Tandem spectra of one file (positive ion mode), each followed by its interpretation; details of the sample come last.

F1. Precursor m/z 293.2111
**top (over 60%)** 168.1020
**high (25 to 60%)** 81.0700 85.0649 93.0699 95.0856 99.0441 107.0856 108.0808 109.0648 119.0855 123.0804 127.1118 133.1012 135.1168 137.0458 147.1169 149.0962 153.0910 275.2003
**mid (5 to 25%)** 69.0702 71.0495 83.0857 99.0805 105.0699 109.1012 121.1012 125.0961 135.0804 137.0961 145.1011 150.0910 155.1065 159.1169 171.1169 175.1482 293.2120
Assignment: Ion C18H29O3+, likely [M+H]+ of C18H28O3; structure open. Retention time: 175 s.
Assigned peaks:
  69.0702 C5H9+
  71.0495 C4H7O+
  81.0700 C6H9+
  83.0857 C6H11+
  85.0649 C5H9O+
  93.0699 C7H9+
  95.0856 C7H11+
  99.0441 C5H7O2+
  99.0805 C6H11O+
  105.0699 C8H9+
  107.0856 C8H11+
  109.0648 C7H9O+
  109.1012 C8H13+
  119.0855 C9H11+
  123.0804 C8H11O+
  125.0961 C8H13O+
  127.1118 C8H15O+
  135.0804 C9H11O+
  137.0961 C9H13O+
  145.1011 C11H13+
  147.1169 C11H15+
  149.0962 C10H13O+
  153.0910 C9H13O2+
  155.1065 C9H15O2+
  159.1169 C12H15+
  175.1482 C13H19+
  275.2003 C18H27O2+ (H2O lost)
  293.2120 precursor

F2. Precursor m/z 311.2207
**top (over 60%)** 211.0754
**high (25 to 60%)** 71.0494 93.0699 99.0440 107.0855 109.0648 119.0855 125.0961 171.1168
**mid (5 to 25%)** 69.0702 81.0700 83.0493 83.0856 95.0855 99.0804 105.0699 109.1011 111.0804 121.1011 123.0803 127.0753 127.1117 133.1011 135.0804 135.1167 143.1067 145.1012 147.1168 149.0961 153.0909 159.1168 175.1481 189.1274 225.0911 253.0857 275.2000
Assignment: Composition C18H31O4+; not identified further. Retention time: 175 s.
Assigned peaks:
  69.0702 C5H9+
  71.0494 C4H7O+
  81.0700 C6H9+
  83.0493 C5H7O+
  83.0856 C6H11+
  93.0699 C7H9+
  95.0855 C7H11+
  99.0440 C5H7O2+
  99.0804 C6H11O+
  105.0699 C8H9+
  107.0855 C8H11+
  109.0648 C7H9O+
  109.1011 C8H13+
  111.0804 C7H11O+
  119.0855 C9H11+
  123.0803 C8H11O+
  125.0961 C8H13O+
  127.0753 C7H11O2+
  127.1117 C8H15O+
  135.0804 C9H11O+
  143.1067 C8H15O2+
  145.1012 C11H13+
  147.1168 C11H15+
  149.0961 C10H13O+
  153.0909 C9H13O2+
  159.1168 C12H15+
  171.1168 C13H15+
  175.1481 C13H19+
  275.2000 C18H27O2+ (2 H2O lost)

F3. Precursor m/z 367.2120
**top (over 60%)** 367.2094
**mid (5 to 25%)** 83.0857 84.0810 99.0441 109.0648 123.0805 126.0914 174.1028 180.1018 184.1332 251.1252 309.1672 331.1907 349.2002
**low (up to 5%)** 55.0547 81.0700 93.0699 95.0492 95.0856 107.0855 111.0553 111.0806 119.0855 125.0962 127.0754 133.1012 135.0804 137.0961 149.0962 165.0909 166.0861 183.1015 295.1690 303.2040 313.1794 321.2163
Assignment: Mass differences fit H2O to 349.2002, 2 H2O to 331.1907, 3 H2O to 313.1794. Fragments with one fitting formula: 119.0855 C9H11+, 111.0553 C5H7N2O+, 107.0855 C8H11+, 95.0856 C7H11+, 93.0699 C7H9+, 84.0810 C5H10N+, 83.0857 C6H11+, 81.0700 C6H9+, 55.0547 C4H7+. Retention time: 177 s.

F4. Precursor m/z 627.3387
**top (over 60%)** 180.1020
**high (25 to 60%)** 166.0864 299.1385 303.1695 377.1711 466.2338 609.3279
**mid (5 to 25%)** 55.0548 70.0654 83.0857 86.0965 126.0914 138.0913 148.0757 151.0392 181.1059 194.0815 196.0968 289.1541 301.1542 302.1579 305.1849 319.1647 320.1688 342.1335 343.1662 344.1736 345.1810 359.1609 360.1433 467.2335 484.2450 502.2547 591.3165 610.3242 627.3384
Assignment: Ion C33H47N4O8+, likely [M+H]+ of C33H46N4O8; structure open. Class: Tetrapyrroles and derivatives. Retention time: 178 s.
Assigned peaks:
  55.0548 C4H7+
  70.0654 C4H8N+
  83.0857 C6H11+
  86.0965 C5H12N+
  126.0914 C7H12NO+
  138.0913 C8H12NO+
  148.0757 C9H10NO+
  151.0392 C8H7O3+
  166.0864 C9H12NO2+
  180.1020 C10H14NO2+
  194.0815 C10H12NO3+
  196.0968 C10H14NO3+
  289.1541 C16H21N2O3+
  299.1385 C17H19N2O3+
  301.1542 C17H21N2O3+
  303.1695 C17H23N2O3+
  305.1849 C17H25N2O3+
  319.1647 C17H23N2O4+
  342.1335 C19H20NO5+
  343.1662 C19H23N2O4+
  345.1810 C19H25N2O4+
  359.1609 C19H23N2O5+
  360.1433 C19H22NO6+
  377.1711 C19H25N2O6+
  466.2338 C26H32N3O5+
  467.2335 C30H31N2O3+
  484.2450 C26H34N3O6+
  502.2547 C26H36N3O7+
  591.3165 C33H43N4O6+ (2 H2O lost)
  609.3279 C33H45N4O7+ (H2O lost)
  627.3384 precursor

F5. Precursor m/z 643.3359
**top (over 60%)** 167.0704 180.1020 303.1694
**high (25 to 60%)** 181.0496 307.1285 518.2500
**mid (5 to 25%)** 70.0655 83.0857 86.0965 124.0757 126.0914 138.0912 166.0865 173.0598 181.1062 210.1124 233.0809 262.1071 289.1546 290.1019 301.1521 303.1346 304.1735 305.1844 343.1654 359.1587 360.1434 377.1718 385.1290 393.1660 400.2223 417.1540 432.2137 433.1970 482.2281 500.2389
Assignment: Best ion formula, uncertain: C33H47N4O9+. This ion alone may not settle the call. Retention time: 181 s.
Assigned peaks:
  70.0655 C4H8N+
  83.0857 C6H11+
  86.0965 C5H12N+
  124.0757 C7H10NO+
  126.0914 C7H12NO+
  138.0912 C8H12NO+
  166.0865 C9H12NO2+
  167.0704 C9H11O3+
  173.0598 C11H9O2+
  180.1020 C10H14NO2+
  181.0496 C9H9O4+
  210.1124 C11H16NO3+
  262.1071 C14H16NO4+
  289.1546 C16H21N2O3+
  290.1019 C15H16NO5+
  303.1346 C16H19N2O4+
  303.1694 C17H23N2O3+
  305.1844 C17H25N2O3+
  307.1285 C15H19N2O5+
  343.1654 C19H23N2O4+
  360.1434 C19H22NO6+
  377.1718 C19H25N2O6+
  385.1290 C21H21O7+
  393.1660 C19H25N2O7+
  400.2223 C22H30N3O4+
  417.1540 C22H25O8+
  432.2137 C22H30N3O6+
  433.1970 C22H29N2O7+
  482.2281 C26H32N3O6+
  500.2389 C26H34N3O7+
  518.2500 C26H36N3O8+

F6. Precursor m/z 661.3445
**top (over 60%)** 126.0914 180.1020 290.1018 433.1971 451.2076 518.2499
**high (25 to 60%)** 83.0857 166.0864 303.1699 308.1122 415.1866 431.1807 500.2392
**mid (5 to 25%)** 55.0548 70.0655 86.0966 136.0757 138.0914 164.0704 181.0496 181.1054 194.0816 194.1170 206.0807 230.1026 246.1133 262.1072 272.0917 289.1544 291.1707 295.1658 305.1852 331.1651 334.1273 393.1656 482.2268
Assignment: Best ion formula, uncertain: C33H49N4O10+. Retention time: 182 s.
Assigned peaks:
  55.0548 C4H7+
  70.0655 C4H8N+
  83.0857 C6H11+
  86.0966 C5H12N+
  126.0914 C7H12NO+
  136.0757 C8H10NO+
  138.0914 C8H12NO+
  164.0704 C9H10NO2+
  166.0864 C9H12NO2+
  180.1020 C10H14NO2+
  181.0496 C9H9O4+
  194.0816 C10H12NO3+
  194.1170 C11H16NO2+
  206.0807 C11H12NO3+
  230.1026 C10H16NO5+
  246.1133 C14H16NO3+
  262.1072 C14H16NO4+
  272.0917 C15H14NO4+
  289.1544 C16H21N2O3+
  290.1018 C15H16NO5+
  291.1707 C16H23N2O3+
  295.1658 C15H23N2O4+
  303.1699 C17H23N2O3+
  305.1852 C17H25N2O3+
  308.1122 C15H18NO6+
  331.1651 C18H23N2O4+
  393.1656 C19H25N2O7+
  415.1866 C22H27N2O6+
  431.1807 C22H27N2O7+
  433.1971 C22H29N2O7+
  451.2076 C22H31N2O8+
  482.2268 C26H32N3O6+
  500.2392 C26H34N3O7+
  518.2499 C26H36N3O8+

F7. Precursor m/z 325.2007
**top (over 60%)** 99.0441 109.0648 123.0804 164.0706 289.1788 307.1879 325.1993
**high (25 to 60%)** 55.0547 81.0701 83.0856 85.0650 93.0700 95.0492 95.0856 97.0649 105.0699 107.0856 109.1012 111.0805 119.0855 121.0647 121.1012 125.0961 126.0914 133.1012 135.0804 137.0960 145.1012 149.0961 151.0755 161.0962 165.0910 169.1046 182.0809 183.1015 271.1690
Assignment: Best ion formula, uncertain: C18H29O5+. Retention time: 182 s.
Assigned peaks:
  55.0547 C4H7+
  81.0701 C6H9+
  83.0856 C6H11+
  85.0650 C5H9O+
  93.0700 C7H9+
  95.0492 C6H7O+
  95.0856 C7H11+
  97.0649 C6H9O+
  99.0441 C5H7O2+
  105.0699 C8H9+
  107.0856 C8H11+
  109.0648 C7H9O+
  109.1012 C8H13+
  111.0805 C7H11O+
  119.0855 C9H11+
  121.0647 C8H9O+
  123.0804 C8H11O+
  125.0961 C8H13O+
  135.0804 C9H11O+
  137.0960 C9H13O+
  145.1012 C11H13+
  149.0961 C10H13O+
  151.0755 C9H11O2+
  161.0962 C11H13O+
  165.0910 C10H13O2+
  183.1015 C10H15O3+
  271.1690 C18H23O2+ (3 H2O lost)
  289.1788 C18H25O3+ (2 H2O lost)
  325.1993 precursor

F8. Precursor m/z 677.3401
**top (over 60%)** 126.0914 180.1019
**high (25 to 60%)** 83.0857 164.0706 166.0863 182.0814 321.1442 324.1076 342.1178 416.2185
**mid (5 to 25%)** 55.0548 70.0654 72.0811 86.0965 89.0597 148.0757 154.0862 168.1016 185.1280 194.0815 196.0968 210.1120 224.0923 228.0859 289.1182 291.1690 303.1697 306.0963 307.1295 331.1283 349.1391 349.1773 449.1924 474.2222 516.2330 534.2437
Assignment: Fragments with one fitting formula: 89.0597 C4H9O2+, 86.0965 C5H12N+, 83.0857 C6H11+, 72.0811 C4H10N+, 70.0654 C4H8N+, 55.0548 C4H7+. Retention time: 183 s.

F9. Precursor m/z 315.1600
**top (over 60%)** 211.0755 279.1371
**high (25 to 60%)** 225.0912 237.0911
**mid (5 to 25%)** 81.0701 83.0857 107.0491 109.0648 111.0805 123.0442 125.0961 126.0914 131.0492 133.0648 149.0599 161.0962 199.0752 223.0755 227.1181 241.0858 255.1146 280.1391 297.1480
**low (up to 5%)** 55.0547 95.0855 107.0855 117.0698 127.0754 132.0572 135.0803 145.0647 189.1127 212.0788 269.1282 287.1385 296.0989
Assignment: Ion C19H23O4+, likely [M+H]+ of C19H22O4; structure open. Retention time: 184 s.
Assigned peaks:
  55.0547 C4H7+
  81.0701 C6H9+
  83.0857 C6H11+
  95.0855 C7H11+
  107.0491 C7H7O+
  107.0855 C8H11+
  109.0648 C7H9O+
  111.0805 C7H11O+
  117.0698 C9H9+
  123.0442 C7H7O2+
  125.0961 C8H13O+
  127.0754 C7H11O2+
  131.0492 C9H7O+
  133.0648 C9H9O+
  135.0803 C9H11O+
  145.0647 C10H9O+
  149.0599 C9H9O2+
  161.0962 C11H13O+
  189.1127 C9H17O4+
  199.0752 C13H11O2+
  211.0755 C14H11O2+
  225.0912 C15H13O2+ (C4H10O2 lost)
  237.0911 C16H13O2+ (C3H10O2 lost)
  241.0858 C15H13O3+ (C4H10O lost)
  279.1371 C19H19O2+ (2 H2O lost)
  297.1480 C19H21O3+ (H2O lost)
Structure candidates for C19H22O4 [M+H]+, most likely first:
  Oc1ccc2cc1Oc1ccc(cc1)CCC(O)CC(O)CC2, p=0.15
  Oc1ccc2cc1Oc1ccc(cc1)CCCCC(O)C(O)C2 (in silico), p=0.05
  not listed, p=0.80

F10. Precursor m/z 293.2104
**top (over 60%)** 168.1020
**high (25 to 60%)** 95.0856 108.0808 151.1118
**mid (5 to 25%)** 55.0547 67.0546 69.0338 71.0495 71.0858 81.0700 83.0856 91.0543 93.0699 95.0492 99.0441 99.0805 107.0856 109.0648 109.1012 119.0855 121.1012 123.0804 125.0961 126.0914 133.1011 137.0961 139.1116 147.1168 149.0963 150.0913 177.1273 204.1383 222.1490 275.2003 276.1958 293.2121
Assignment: Composition C18H29O3+; not identified further. Class: Fatty Acyls. Retention time: 185 s.
Assigned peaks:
  55.0547 C4H7+
  67.0546 C5H7+
  69.0338 C4H5O+
  71.0495 C4H7O+
  71.0858 C5H11+
  81.0700 C6H9+
  83.0856 C6H11+
  91.0543 C7H7+
  93.0699 C7H9+
  95.0492 C6H7O+
  95.0856 C7H11+
  99.0441 C5H7O2+
  99.0805 C6H11O+
  107.0856 C8H11+
  109.0648 C7H9O+
  109.1012 C8H13+
  119.0855 C9H11+
  123.0804 C8H11O+
  125.0961 C8H13O+
  137.0961 C9H13O+
  139.1116 C9H15O+
  147.1168 C11H15+
  149.0963 C10H13O+
  151.1118 C10H15O+
  177.1273 C12H17O+
  275.2003 C18H27O2+ (H2O lost)
  293.2121 precursor

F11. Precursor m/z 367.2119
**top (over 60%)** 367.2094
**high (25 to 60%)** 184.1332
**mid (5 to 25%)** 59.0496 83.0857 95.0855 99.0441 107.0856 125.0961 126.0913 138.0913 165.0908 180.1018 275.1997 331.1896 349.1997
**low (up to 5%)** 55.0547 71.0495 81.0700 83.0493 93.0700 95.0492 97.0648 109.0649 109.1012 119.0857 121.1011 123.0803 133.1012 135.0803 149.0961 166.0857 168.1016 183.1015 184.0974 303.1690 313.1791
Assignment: Ion C20H31O6+, likely [M+H]+ of C20H30O6; structure open. A better scan would help confirm this. Retention time: 189 s.
Assigned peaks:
  55.0547 C4H7+
  59.0496 C3H7O+
  71.0495 C4H7O+
  81.0700 C6H9+
  83.0493 C5H7O+
  83.0857 C6H11+
  93.0700 C7H9+
  95.0492 C6H7O+
  95.0855 C7H11+
  97.0648 C6H9O+
  99.0441 C5H7O2+
  107.0856 C8H11+
  109.0649 C7H9O+
  109.1012 C8H13+
  119.0857 C9H11+
  123.0803 C8H11O+
  125.0961 C8H13O+
  135.0803 C9H11O+
  149.0961 C10H13O+
  165.0908 C10H13O2+
  183.1015 C10H15O3+
  275.1997 C18H27O2+ (C2H4O4 lost)
  313.1791 C20H25O3+ (3 H2O lost)
  331.1896 C20H27O4+ (2 H2O lost)
  349.1997 C20H29O5+ (H2O lost)
  367.2094 precursor

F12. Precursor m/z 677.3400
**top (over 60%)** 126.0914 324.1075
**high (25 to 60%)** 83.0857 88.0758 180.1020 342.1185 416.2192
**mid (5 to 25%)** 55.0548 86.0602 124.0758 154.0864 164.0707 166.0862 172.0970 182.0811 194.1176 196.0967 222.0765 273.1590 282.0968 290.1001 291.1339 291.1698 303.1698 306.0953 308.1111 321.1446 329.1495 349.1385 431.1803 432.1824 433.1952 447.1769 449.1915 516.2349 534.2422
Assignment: Fragments with one fitting formula: 88.0758 C4H10NO+, 86.0602 C4H8NO+, 83.0857 C6H11+, 55.0548 C4H7+. Retention time: 198 s.

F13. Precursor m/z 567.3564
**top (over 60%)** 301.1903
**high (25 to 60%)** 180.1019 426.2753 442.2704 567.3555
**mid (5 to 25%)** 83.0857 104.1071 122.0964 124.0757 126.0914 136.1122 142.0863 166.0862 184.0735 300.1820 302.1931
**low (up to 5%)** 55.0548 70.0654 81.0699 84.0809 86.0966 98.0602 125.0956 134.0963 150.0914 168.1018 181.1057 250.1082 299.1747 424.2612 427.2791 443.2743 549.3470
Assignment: Best ion formula, uncertain: C32H47N4O5+. A better scan would help confirm this. Retention time: 204 s.
Assigned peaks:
  83.0857 C6H11+
  98.0602 C5H8NO+
  104.1071 C5H14NO+
  122.0964 C8H12N+
  124.0757 C7H10NO+
  126.0914 C7H12NO+
  136.1122 C9H14N+
  142.0863 C7H12NO2+
  166.0862 C9H12NO2+
  180.1019 C10H14NO2+
  300.1820 C15H26NO5+
  301.1903 C18H25N2O2+
  426.2753 C25H36N3O3+
  442.2704 C25H36N3O4+
  567.3555 precursor

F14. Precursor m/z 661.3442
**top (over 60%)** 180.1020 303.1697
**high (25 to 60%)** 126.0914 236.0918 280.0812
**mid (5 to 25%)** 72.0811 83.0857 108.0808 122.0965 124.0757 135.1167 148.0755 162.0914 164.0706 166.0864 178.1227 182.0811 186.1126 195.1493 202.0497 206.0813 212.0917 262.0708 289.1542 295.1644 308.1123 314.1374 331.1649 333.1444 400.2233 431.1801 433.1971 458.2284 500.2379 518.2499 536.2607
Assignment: Best ion formula, uncertain: C33H49N4O10+. Retention time: 204 s.
Assigned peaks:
  72.0811 C4H10N+
  83.0857 C6H11+
  108.0808 C7H10N+
  122.0965 C8H12N+
  124.0757 C7H10NO+
  126.0914 C7H12NO+
  148.0755 C9H10NO+
  162.0914 C10H12NO+
  164.0706 C9H10NO2+
  166.0864 C9H12NO2+
  178.1227 C11H16NO+
  180.1020 C10H14NO2+
  182.0811 C9H12NO3+
  186.1126 C9H16NO3+
  195.1493 C11H19N2O+
  202.0497 C11H8NO3+
  206.0813 C11H12NO3+
  212.0917 C10H14NO4+
  236.0918 C12H14NO4+
  262.0708 C13H12NO5+
  280.0812 C13H14NO6+
  289.1542 C16H21N2O3+
  295.1644 C15H23N2O4+
  303.1697 C17H23N2O3+
  308.1123 C15H18NO6+
  331.1649 C18H23N2O4+
  333.1444 C17H21N2O5+
  400.2233 C22H30N3O4+
  433.1971 C22H29N2O7+
  458.2284 C24H32N3O6+
  500.2379 C26H34N3O7+
  518.2499 C26H36N3O8+
  536.2607 C26H38N3O9+

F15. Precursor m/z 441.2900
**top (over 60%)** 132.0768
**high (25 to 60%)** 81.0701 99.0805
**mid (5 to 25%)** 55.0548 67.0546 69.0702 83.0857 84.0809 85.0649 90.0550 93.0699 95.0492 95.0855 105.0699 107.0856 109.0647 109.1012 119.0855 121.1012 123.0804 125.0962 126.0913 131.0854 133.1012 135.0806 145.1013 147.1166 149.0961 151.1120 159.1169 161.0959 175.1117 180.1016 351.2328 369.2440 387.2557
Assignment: Fragments with one fitting formula: 159.1169 C12H15+, 147.1166 C11H15+, 145.1013 C11H13+, 131.0854 C10H11+, 119.0855 C9H11+, 109.1012 C8H13+, 107.0856 C8H11+, 105.0699 C8H9+, 95.0855 C7H11+, 93.0699 C7H9+, 90.0550 C3H8NO2+, 84.0809 C5H10N+, 83.0857 C6H11+, 81.0701 C6H9+, 69.0702 C5H9+, 67.0546 C5H7+, 55.0548 C4H7+. Retention time: 204 s.

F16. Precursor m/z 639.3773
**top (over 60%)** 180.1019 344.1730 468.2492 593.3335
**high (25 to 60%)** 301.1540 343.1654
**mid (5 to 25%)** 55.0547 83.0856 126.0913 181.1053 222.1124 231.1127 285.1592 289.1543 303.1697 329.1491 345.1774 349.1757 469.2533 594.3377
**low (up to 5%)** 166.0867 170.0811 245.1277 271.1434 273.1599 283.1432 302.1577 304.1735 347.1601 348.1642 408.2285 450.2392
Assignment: Best ion formula, uncertain: C35H51N4O7+. Class: Tetrapyrroles and derivatives. Retention time: 204 s.
Assigned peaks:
  55.0547 C4H7+
  83.0856 C6H11+
  126.0913 C7H12NO+
  180.1019 C10H14NO2+
  222.1124 C12H16NO3+
  231.1127 C13H15N2O2+
  285.1592 C17H21N2O2+
  289.1543 C16H21N2O3+
  301.1540 C17H21N2O3+
  303.1697 C17H23N2O3+
  329.1491 C18H21N2O4+
  343.1654 C19H23N2O4+
  344.1730 C19H24N2O4+•
  349.1757 C18H25N2O5+
  468.2492 C26H34N3O5+
  593.3335 C33H45N4O6+ (C2H6O lost)

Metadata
Organism or sample type: Homo sapiens
Instrument: Q Exactive
Run details: clinical group: healthy; method: C18 positive ESI, Q Exactive; material: feces; extract: ethanol-water (9:1)
Study: Amerindians UrbanizationGradient
Repository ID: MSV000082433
